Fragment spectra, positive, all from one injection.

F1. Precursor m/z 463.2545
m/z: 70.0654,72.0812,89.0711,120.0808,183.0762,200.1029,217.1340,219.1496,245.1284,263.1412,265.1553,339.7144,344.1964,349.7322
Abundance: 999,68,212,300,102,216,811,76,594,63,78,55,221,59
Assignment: Ion formula probably C23H35N4O6+. tR 149 s.
Peaks:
  m/z 70.0654 C4H8N+
  m/z 72.0812 C4H10N+
  m/z 89.0711 C3H9N2O+
  m/z 120.0808 C8H10N+
  m/z 183.0762 C8H11N2O3+
  m/z 200.1029 C8H14N3O3+
  m/z 217.1340 C13H17N2O+
  m/z 219.1496 C13H19N2O+
  m/z 245.1284 C14H17N2O2+
  m/z 265.1553 C14H21N2O3+ (C9H14N2O3 lost)
  m/z 344.1964 C19H26N3O3+ (C4H9NO3 lost)

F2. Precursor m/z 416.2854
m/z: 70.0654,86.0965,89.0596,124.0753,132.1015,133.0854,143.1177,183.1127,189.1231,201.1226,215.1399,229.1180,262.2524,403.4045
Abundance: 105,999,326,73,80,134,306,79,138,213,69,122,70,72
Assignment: Low-mass fragments fit 143.1177 C7H15N2O+, 89.0596 C4H9O2+, 86.0965 C5H12N+, 70.0654 C4H8N+. tR 149 s.

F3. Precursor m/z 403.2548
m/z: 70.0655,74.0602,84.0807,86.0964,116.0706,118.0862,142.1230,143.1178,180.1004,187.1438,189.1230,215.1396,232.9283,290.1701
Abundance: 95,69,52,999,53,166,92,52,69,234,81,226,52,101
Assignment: Ion C18H35N4O6+, likely [M+H]+ of C18H34N4O6; structure open. This scan alone may not settle the call. tR 154 s.
Chance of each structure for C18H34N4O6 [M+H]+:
  CC(C)CC(NC(=O)C(C)N)C(=O)NC(C(=O)NC(C(=O)O)C(C)C)C(C)O (in silico), p=0.07
  CCC(C)C(NC(=O)C(C)N)C(=O)NC(C(=O)NC(C(=O)O)C(C)C)C(C)O (in silico), p=0.03
  not listed, p=0.90
Peaks:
  m/z 70.0655 C4H8N+
  m/z 74.0602 C3H8NO+
  m/z 84.0807 C5H10N+
  m/z 86.0964 C5H12N+
  m/z 116.0706 C5H10NO2+
  m/z 118.0862 C5H12NO2+
  m/z 142.1230 C8H16NO+
  m/z 143.1178 C7H15N2O+
  m/z 187.1438 C9H19N2O2+
  m/z 189.1230 C8H17N2O3+
  m/z 215.1396 C10H19N2O3+ (C8H16N2O3 lost)
  m/z 290.1701 C12H24N3O5+ (C6H11NO lost)

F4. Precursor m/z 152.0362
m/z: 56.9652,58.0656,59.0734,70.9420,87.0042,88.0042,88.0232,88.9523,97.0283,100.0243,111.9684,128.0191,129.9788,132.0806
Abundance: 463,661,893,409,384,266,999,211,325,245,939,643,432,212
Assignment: Low-mass fragments fit 58.0656 C3H8N+. tR 168 s.

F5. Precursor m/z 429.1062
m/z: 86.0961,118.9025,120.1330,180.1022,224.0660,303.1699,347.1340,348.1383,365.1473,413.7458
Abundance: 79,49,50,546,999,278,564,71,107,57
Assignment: Low-mass fragments fit 86.0961 C5H12N+. Formula candidates: C19H26ClN2O3S2+, score 0.13. tR 196 s.

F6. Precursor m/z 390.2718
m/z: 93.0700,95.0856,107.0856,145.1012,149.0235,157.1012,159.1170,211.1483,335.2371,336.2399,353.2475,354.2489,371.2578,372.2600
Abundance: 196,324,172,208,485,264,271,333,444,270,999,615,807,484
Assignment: [M+H-2H2O]+ of C24H40O6; probably CC(CCC(=O)O)C1CCC2C3C(O)C(O)C4CC(O)CCC4(C)C3CC(O)C12C or a near isomer. Likely class: Steroids and steroid derivatives. What was isolated is the M+1 isotope of that ion. tR 242 s.

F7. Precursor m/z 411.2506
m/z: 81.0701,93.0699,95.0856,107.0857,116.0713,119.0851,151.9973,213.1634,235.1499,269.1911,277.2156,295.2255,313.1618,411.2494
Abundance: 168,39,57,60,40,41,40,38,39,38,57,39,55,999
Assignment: Ion formula probably C24H36NaO4+. tR 247 s.
Peaks:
  m/z 81.0701 C6H9+
  m/z 93.0699 C7H9+
  m/z 95.0856 C7H11+
  m/z 107.0857 C8H11+
  m/z 119.0851 C9H11+
  m/z 213.1634 C16H21+ (C8H15NaO4 lost)
  m/z 269.1911 C19H25O+ (C5H11NaO3 lost)
  m/z 277.2156 C18H29O2+ (C6H7NaO2 lost)
  m/z 295.2255 C16H32NaO3+ (C8H4O lost)
  m/z 411.2494 C24H36NaO4+ (precursor)

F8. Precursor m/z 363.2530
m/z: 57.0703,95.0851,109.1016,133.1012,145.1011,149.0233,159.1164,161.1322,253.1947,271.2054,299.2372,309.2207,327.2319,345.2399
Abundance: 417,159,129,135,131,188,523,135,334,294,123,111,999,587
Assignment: Ion C22H35O4+, likely [M+H]+ of C22H34O4; structure open. Likely class: Steroids and steroid derivatives. tR 252 s.
Chance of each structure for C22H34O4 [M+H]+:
  CC1C(=O)OC2CC3C4CCC5CC(O)C(O)CC5(C)C4CCC3(C)C21, p=0.10
  CC1C(=O)OC2CC3C4CC(O)C5CC(O)CCC5(C)C4CCC3(C)C21, p=0.04
  CC(C(=O)O)C1CCC2C3CCC4CC(O)CCC4(C)C3C(=O)CC12C, p=0.04
  not listed, p=0.82
Peaks:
  m/z 57.0703 C4H9+
  m/z 95.0851 C7H11+
  m/z 109.1016 C8H13+
  m/z 133.1012 C10H13+
  m/z 145.1011 C11H13+
  m/z 149.0233 C8H5O3+
  m/z 159.1164 C12H15+
  m/z 161.1322 C12H17+
  m/z 253.1947 C19H25+ (C3H10O4 lost)
  m/z 271.2054 C19H27O+ (C3H8O3 lost)
  m/z 299.2372 C21H31O+ (CH2O2 + H2O lost)
  m/z 309.2207 C22H29O+ (3 H2O lost)
  m/z 327.2319 C22H31O2+ (2 H2O lost)

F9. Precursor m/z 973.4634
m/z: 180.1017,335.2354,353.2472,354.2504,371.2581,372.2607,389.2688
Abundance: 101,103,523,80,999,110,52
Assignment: Ion C48H77O16S2+, likely [2M+H]+ of C24H38O8S; structure open. Likely class: Steroids and steroid derivatives. Another ion of the same compound would help confirm this. tR 254 s.
Peaks:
  m/z 353.2472 C24H33O2+
  m/z 371.2581 C24H35O3+
  m/z 389.2688 C24H37O4+

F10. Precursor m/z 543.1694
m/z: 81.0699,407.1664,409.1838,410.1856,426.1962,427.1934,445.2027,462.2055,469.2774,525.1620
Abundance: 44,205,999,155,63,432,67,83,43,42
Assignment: Formula candidates: C27H32N2O6PS+, score 0.14. tR 261 s.

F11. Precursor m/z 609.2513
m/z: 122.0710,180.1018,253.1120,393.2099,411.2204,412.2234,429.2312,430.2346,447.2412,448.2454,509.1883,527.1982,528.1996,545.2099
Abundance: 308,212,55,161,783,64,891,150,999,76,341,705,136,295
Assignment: Low-mass fragments fit 122.0710 C6H8N3+. Formula candidates: C26H37N6O11+, score 0.09. tR 263 s.

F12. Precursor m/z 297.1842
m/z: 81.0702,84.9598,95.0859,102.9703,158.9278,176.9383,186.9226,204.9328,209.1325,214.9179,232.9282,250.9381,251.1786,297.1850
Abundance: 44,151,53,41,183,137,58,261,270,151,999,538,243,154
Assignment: Composition C20H25O2+; not identified further. This scan alone may not settle the call. Some main peaks are unassigned, so the spectrum may be mixed. tR 271 s.

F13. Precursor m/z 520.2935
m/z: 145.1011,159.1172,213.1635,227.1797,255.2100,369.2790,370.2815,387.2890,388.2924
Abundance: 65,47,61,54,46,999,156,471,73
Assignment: Ion formula probably C25H46NO8S+. This scan alone may not settle the call. tR 275 s.

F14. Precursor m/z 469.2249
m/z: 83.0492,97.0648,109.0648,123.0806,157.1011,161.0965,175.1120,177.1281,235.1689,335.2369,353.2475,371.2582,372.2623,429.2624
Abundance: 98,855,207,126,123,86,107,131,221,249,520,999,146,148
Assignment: Ion C24H37O7S+, likely [M+H]+ of C24H36O7S; structure open. Likely class: Steroids and steroid derivatives. tR 279 s.
Peaks:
  m/z 83.0492 C5H7O+
  m/z 97.0648 C6H9O+
  m/z 109.0648 C7H9O+
  m/z 123.0806 C8H11O+
  m/z 157.1011 C12H13+
  m/z 161.0965 C11H13O+
  m/z 175.1120 C12H15O+
  m/z 177.1281 C12H17O+
  m/z 235.1689 C15H23O2+
  m/z 371.2582 C24H35O3+ (H2O4S lost)

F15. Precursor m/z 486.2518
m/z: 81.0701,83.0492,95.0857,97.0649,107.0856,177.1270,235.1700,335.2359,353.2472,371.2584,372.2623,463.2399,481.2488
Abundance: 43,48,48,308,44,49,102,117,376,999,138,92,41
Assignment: Ion formula probably C24H40NO7S+. Another ion of the same compound would help confirm this. tR 279 s.

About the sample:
Sample origin: Mus musculus
Acquired on: Q Exactive
Preparation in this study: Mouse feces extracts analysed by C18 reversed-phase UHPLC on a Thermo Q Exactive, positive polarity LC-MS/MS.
Medium: high-fat diet
Genotype: Fpr1 knockout
Material: feces
Dataset: SEED - Fpr1
Repository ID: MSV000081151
